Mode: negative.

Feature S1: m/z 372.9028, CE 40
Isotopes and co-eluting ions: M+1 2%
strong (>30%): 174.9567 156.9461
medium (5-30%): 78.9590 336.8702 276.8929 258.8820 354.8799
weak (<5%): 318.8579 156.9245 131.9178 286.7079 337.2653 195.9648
Likely inorganic or metal-containing ion. Observed at 15.8 min.

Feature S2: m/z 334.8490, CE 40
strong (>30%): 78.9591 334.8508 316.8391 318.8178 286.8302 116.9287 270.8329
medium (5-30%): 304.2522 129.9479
Likely inorganic or metal-containing ion. Observed at 15.8 min.

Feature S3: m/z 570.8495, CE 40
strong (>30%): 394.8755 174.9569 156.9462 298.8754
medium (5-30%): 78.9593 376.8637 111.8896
Likely inorganic or metal-containing ion. Observed at 15.8 min.

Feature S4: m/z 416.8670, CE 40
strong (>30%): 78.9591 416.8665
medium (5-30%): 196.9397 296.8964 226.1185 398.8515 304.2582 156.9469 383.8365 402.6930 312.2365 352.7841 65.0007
Likely inorganic or metal-containing ion. Observed at 15.8 min.

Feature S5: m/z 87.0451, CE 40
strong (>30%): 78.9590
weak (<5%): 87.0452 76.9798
Tentative composition C4H7O2-. Much of the strong signal is not assigned to this ion. The spectrum may be mixed. Observed at 15.8 min.

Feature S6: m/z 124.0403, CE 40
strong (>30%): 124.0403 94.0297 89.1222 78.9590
Tentative composition C6H6NO2-. The spectrum may be mixed. Observed at 15.8 min.

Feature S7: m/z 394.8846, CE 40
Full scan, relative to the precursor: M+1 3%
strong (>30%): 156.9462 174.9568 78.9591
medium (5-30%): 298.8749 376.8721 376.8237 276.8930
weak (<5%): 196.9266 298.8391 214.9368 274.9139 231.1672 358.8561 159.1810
Likely inorganic or metal-containing ion. Observed at 15.8 min.

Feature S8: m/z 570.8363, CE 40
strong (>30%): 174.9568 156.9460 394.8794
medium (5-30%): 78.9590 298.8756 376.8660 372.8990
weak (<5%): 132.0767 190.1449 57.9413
Likely inorganic or metal-containing ion. The spectrum may be mixed. Observed at 15.8 min.

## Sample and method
Mass spectrometer: Thermo Q Exactive HF-X Orbitrap
Preparation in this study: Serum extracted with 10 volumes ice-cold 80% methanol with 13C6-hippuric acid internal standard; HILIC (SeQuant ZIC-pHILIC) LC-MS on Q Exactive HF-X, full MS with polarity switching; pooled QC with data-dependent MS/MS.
Run type: pooled QC
Method: negative ion data-dependent MS/MS
Sample: chromatography: HILIC; SeQuant ZIC- pHILIC (150 x 2.1mm,5um); material: Blood (serum)
Dataset: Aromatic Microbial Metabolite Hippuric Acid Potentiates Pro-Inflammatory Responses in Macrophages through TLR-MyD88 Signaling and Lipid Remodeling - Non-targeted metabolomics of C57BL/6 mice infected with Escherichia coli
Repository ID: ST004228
